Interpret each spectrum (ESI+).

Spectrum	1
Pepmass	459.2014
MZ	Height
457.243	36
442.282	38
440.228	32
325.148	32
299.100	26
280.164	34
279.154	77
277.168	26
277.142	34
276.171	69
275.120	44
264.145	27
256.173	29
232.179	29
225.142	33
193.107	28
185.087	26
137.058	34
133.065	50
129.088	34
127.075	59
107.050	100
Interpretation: Tentative composition C25H31O8+. This scan alone may not settle the call. Some main peaks are unassigned, so the spectrum may be mixed. Retention 3.5 min.

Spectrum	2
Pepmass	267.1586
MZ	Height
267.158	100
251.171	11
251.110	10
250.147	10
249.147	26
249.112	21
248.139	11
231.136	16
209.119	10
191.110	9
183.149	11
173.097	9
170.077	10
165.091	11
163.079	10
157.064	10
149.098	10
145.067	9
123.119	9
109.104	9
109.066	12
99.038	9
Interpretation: Likely formula C15H22O4 ([M+H]+, ion C15H23O4+). Retention 3.5 min.

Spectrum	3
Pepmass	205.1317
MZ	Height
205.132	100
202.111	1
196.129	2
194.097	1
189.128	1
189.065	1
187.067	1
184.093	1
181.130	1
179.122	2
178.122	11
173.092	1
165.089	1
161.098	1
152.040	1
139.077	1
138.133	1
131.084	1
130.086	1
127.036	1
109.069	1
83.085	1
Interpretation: Composition C10H18N2NaO+; not identified further. This scan alone may not settle the call. Retention 3.5 min.

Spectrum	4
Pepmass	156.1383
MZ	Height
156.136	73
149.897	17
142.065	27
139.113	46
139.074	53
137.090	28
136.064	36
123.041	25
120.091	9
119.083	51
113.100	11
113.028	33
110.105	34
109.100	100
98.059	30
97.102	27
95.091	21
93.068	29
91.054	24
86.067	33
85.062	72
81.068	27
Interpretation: By mass alone: 139.113 C9H15O+. Retention 3.5 min.

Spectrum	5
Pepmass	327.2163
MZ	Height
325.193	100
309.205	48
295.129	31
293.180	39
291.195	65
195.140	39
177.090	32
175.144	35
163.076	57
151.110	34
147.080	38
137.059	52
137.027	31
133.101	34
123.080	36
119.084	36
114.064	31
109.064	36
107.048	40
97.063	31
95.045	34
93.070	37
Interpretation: Tentative composition C18H31O5+. Some main peaks are unassigned, so the spectrum may be mixed. Retention 3.6 min.

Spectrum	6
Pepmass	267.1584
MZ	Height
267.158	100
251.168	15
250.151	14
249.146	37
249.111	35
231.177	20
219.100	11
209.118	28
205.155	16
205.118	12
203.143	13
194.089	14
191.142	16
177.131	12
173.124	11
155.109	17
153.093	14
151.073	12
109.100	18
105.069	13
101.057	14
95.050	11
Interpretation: Tentative composition C15H23O4+. Some main peaks are unassigned, so the spectrum may be mixed. Retention 3.6 min.

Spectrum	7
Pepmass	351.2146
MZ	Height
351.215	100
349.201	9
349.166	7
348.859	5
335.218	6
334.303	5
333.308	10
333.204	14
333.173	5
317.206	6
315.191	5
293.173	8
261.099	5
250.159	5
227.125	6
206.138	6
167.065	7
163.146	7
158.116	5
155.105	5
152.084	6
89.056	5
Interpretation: Tentative composition C20H31O5+. This scan alone may not settle the call. Retention 3.6 min.

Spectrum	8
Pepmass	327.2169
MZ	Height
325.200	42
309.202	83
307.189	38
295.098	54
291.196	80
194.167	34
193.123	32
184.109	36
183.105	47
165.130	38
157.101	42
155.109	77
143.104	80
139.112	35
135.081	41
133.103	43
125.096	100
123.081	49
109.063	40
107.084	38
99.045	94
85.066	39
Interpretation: Tentative composition C18H31O5+. Retention 3.6 min.

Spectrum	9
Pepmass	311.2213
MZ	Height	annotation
309.201	25
309.169	26
293.209	38	C18H29O3+
292.160	29
275.201	22	C18H27O2+
235.173	22
207.107	25
193.159	28	C13H21O+
191.142	22	C13H19O+
175.148	28	C13H19+
165.093	26
151.038	100	C8H7O3+
149.133	23	C11H17+
143.109	29
133.100	24	C10H13+
123.082	21
121.102	34	C9H13+
107.050	42	C7H7O+
105.066	25
99.081	21	C6H11O+
99.045	37	C5H7O2+
93.070	44	C7H9+
Interpretation: Tentative composition C18H31O4+. Retention 3.6 min.

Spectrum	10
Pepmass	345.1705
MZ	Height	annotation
311.217	6
307.188	5
299.127	6	C18H19O4+
293.211	8
291.194	4
275.204	4
257.198	5
222.119	6
221.117	34	C13H17O3+
199.157	4
195.103	15	C11H15O3+
183.099	5
181.048	6
178.096	18
177.091	100	C11H13O2+
175.076	15	C11H11O2+
163.076	52	C10H11O2+
161.058	6
151.071	6
147.045	6	C9H7O2+
137.060	36	C8H9O2+
131.052	5
Interpretation: Likely formula C20H24O5 ([M+H]+, ion C20H25O5+). Retention 3.6 min.

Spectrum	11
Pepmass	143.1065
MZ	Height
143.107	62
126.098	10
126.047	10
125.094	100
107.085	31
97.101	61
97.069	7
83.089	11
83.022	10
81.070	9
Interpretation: Composition C8H15O2+; not identified further. This scan alone may not settle the call. Retention 3.6 min.

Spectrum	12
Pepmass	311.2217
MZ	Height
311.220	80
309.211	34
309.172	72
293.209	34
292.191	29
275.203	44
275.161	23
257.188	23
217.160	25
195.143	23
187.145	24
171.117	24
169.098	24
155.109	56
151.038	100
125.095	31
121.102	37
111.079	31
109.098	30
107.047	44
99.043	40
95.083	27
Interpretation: Tentative composition C18H31O4+. Some main peaks are unassigned, so the spectrum may be mixed. Retention 3.7 min.

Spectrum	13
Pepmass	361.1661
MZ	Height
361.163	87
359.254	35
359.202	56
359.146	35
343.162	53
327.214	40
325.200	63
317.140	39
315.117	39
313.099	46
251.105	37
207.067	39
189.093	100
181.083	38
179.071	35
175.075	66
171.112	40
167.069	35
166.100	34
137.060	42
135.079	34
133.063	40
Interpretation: Tentative composition C20H25O6+. This scan alone may not settle the call. Some main peaks are unassigned, so the spectrum may be mixed. Retention 3.7 min.

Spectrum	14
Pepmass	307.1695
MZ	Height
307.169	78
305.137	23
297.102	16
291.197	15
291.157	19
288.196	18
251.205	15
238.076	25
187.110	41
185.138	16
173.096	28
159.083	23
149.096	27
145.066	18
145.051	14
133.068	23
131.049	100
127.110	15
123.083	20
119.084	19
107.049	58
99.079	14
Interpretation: Tentative composition C21H23O2+. Retention 3.7 min.

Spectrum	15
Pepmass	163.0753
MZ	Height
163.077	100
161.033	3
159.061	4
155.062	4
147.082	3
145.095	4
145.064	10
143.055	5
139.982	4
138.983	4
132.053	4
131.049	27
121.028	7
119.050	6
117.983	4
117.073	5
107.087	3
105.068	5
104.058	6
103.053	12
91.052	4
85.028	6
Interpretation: Likely formula C10H10O2 ([M+H]+, ion C10H11O2+). Retention 3.7 min.

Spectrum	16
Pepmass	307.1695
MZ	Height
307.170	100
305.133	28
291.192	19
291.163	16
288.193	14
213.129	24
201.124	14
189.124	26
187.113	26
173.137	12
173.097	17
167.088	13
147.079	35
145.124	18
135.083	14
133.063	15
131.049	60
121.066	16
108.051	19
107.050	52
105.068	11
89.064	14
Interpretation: By mass alone: 121.066 C8H9O+, 107.050 C7H7O+. Retention 3.7 min.

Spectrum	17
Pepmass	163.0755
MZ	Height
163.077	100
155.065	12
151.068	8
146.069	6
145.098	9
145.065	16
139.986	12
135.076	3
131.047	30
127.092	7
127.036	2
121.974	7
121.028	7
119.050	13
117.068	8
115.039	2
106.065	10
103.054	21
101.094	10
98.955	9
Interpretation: Mass differences fit H2O to 145.065, C3H6 to 121.028, C2H4O2 to 103.054. By mass alone: 106.065 C7H8N+, 103.054 C8H7+. Retention 3.7 min.

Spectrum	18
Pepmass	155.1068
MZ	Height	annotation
155.107	100	C9H15O2+ precursor
138.099	5
137.095	31	C9H13O+
127.113	10
123.052	6
119.088	9
113.092	5
113.059	8	C6H9O2+
111.077	5
109.117	5
109.101	32	C8H13+
108.957	4
107.089	5
105.070	5	C8H9+
101.063	9
99.079	13	C6H11O+
99.044	5	C5H7O2+
95.085	48	C7H11+
93.070	14	C7H9+
91.049	5
85.026	21
83.051	5
Interpretation: Likely formula C9H14O2 ([M+H]+, ion C9H15O2+). Retention 3.7 min.
Structure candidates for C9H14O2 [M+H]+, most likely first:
  5-pent-1-enyloxolan-2-one, CCCC=CC1CCC(=O)O1 14%
  5-(3-methylbut-1-enyl)oxolan-2-one, CC(C)C=CC1CCC(=O)O1 4%
  not listed 82%

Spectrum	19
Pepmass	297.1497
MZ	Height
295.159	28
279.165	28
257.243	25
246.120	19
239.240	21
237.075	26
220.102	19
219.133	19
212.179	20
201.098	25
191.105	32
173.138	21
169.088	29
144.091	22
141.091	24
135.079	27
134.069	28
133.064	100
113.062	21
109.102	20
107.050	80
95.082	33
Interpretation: Tentative composition C19H21O3+. Some main peaks are unassigned, so the spectrum may be mixed. Retention 3.7 min.

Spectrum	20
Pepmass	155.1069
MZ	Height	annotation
155.107	100	C9H15O2+ precursor
143.065	3
138.134	3
137.096	27	C9H13O+
127.110	5
127.083	3
119.084	10
113.060	10	C6H9O2+
111.082	4
110.102	3
109.101	46	C8H13+
109.066	5
101.062	7
99.079	12
99.045	4	C5H7O2+
97.106	3
96.088	3
95.086	25	C7H11+
93.070	5	C7H9+
91.054	6	C7H7+
85.027	10	C4H5O2+
83.049	3	C5H7O+
Interpretation: Likely formula C9H14O2 ([M+H]+, ion C9H15O2+). Retention 3.8 min.
Structure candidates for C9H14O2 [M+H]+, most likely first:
  5-pent-1-enyloxolan-2-one, CCCC=CC1CCC(=O)O1 14%
  5-(3-methylbut-1-enyl)oxolan-2-one, CC(C)C=CC1CCC(=O)O1 4%
  not listed 82%

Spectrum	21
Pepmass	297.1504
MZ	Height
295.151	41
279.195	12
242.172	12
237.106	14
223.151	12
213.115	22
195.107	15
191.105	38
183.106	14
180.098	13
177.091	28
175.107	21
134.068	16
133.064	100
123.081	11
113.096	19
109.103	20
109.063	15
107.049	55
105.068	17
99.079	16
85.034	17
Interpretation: Composition C19H21O3+; not identified further. This scan alone may not settle the call. Some main peaks are unassigned, so the spectrum may be mixed. Retention 3.8 min.

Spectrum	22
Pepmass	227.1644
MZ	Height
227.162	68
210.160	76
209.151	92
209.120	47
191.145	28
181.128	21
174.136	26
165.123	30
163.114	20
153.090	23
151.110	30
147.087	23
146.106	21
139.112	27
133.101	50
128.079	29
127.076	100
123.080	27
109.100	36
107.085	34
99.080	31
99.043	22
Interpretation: By mass alone: 107.085 C8H11+. Retention 3.8 min.

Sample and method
Listed for the study as a whole: Homo sapiens, environmental samples
Acquired on: maXis
Preparation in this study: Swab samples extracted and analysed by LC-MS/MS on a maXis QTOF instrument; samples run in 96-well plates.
This injection: material: house floor surface
Project: Amazon skin and environmental samples
Keywords: Amazon, skin, environment
